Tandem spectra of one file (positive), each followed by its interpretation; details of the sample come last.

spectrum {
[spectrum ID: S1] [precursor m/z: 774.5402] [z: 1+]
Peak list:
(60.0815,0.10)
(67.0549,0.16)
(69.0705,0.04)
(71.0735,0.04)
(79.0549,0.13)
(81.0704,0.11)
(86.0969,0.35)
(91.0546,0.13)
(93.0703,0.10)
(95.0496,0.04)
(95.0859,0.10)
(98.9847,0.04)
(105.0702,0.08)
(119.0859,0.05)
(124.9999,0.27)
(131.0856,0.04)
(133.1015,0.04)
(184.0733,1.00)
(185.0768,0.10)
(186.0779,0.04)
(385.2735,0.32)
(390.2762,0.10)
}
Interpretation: Composition C45H77NO7P+; not identified further. Likely class: Glycerophospholipids. A better scan would help confirm this. RT 323 s.
Peak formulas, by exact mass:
  m/z 390.2762 C20H41NO4P+
  m/z 184.0733 C5H15NO4P+
  m/z 133.1015 C10H13+
  m/z 131.0856 C10H11+
  m/z 124.9999 C2H6O4P+
  m/z 119.0859 C9H11+
  m/z 105.0702 C8H9+
  m/z 95.0859 C7H11+
  m/z 93.0703 C7H9+
  m/z 91.0546 C7H7+
  m/z 86.0969 C5H12N+
  m/z 81.0704 C6H9+
  m/z 79.0549 C6H7+
  m/z 69.0705 C5H9+
  m/z 67.0549 C5H7+
  m/z 60.0815 C3H10N+

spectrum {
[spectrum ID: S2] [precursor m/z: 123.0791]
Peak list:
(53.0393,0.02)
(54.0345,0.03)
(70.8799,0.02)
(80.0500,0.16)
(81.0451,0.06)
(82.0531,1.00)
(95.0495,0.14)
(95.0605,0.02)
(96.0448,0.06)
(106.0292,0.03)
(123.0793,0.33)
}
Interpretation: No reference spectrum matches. No confident formula. Neutral losses: C2H4 to 95.0495. By mass alone: 95.0495 C6H7O+, 81.0451 C4H5N2+, 80.0500 C5H6N+. RT 324 s.

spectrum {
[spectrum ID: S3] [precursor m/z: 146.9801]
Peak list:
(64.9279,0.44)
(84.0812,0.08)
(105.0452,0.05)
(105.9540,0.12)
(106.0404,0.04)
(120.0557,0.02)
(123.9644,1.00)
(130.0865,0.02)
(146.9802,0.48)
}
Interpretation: Likely magnesium adduct ion: MgC2H4N2O2Cl+. RT 324 s.

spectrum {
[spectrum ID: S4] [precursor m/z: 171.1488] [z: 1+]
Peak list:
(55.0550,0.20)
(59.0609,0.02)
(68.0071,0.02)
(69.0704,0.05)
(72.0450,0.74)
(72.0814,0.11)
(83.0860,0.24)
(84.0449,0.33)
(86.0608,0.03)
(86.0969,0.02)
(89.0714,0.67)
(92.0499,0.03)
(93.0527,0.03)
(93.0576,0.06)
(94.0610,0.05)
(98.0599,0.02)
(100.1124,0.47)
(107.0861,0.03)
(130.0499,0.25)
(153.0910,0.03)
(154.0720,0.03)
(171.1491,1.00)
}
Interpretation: Ion C9H19N2O+, likely [M+H]+ of C9H18N2O; structure open. RT 325 s.
Peak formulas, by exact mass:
  m/z 171.1491 C9H19N2O+ (precursor)
  m/z 100.1124 C6H14N+ (C3H5NO lost)
  m/z 92.0499 C6H6N+ (C3H13NO lost)
  m/z 89.0714 C3H9N2O+ (C6H10 lost)
  m/z 84.0449 C4H6NO+ (C5H13N lost)
  m/z 83.0860 C6H11+ (C3H8N2O lost)
  m/z 72.0814 C4H10N+ (C5H9NO lost)
  m/z 72.0450 C3H6NO+ (C6H13N lost)
  m/z 69.0704 C5H9+
  m/z 55.0550 C4H7+

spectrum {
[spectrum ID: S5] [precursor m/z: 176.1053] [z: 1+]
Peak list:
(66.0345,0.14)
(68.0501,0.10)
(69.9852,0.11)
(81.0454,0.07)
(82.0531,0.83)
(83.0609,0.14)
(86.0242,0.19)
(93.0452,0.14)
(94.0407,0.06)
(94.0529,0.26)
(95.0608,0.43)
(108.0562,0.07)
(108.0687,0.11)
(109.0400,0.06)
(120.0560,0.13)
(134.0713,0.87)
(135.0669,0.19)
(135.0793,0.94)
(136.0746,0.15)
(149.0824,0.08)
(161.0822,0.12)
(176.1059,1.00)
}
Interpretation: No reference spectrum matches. No confident formula. By mass alone: 135.0669 C6H7N4+, 134.0713 C7H8N3+, 120.0560 C6H6N3+, 86.0242 C3H4NO2+, 83.0609 C4H7N2+, 68.0501 C4H6N+, 66.0345 C4H4N+. RT 328 s.

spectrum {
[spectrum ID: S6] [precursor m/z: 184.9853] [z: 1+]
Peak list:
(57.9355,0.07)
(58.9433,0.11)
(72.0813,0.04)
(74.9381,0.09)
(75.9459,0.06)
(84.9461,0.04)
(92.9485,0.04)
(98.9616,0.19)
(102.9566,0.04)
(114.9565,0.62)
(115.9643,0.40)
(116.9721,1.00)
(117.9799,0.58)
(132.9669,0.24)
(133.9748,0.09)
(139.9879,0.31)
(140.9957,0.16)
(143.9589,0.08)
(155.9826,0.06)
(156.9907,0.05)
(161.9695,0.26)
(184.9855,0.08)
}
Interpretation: Reads as inorganic or metal-containing ion. RT 338 s.

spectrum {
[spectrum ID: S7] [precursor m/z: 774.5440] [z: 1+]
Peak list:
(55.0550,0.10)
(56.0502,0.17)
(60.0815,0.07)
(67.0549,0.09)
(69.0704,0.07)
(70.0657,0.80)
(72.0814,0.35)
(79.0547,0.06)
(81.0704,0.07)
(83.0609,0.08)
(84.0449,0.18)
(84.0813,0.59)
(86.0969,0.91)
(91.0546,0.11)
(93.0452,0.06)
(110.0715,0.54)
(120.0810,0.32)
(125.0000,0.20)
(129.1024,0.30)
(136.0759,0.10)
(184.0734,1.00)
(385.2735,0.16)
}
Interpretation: Best ion formula, uncertain: C45H77NO7P+. Likely class: Glycerophospholipids. A better scan would help confirm this. RT 345 s.
Peak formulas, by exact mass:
  m/z 184.0734 C5H15NO4P+
  m/z 136.0759 C8H10NO+
  m/z 125.0000 C2H6O4P+
  m/z 120.0810 C8H10N+
  m/z 91.0546 C7H7+
  m/z 86.0969 C5H12N+
  m/z 84.0813 C5H10N+
  m/z 84.0449 C4H6NO+
  m/z 81.0704 C6H9+
  m/z 79.0547 C6H7+
  m/z 72.0814 C4H10N+
  m/z 70.0657 C4H8N+
  m/z 69.0704 C5H9+
  m/z 67.0549 C5H7+
  m/z 60.0815 C3H10N+
  m/z 56.0502 C3H6N+
  m/z 55.0550 C4H7+

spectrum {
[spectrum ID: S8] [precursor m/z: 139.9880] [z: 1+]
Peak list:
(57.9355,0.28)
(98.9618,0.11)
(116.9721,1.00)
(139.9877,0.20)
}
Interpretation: Reads as inorganic or metal-containing ion. RT 345 s.

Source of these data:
Species: Golden Syrian hamster
Acquired on: Q Exactive Plus
Health: infected with Leishmania donovani
Treatment: antibiotics
Method: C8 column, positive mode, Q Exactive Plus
Material: gut
Dataset: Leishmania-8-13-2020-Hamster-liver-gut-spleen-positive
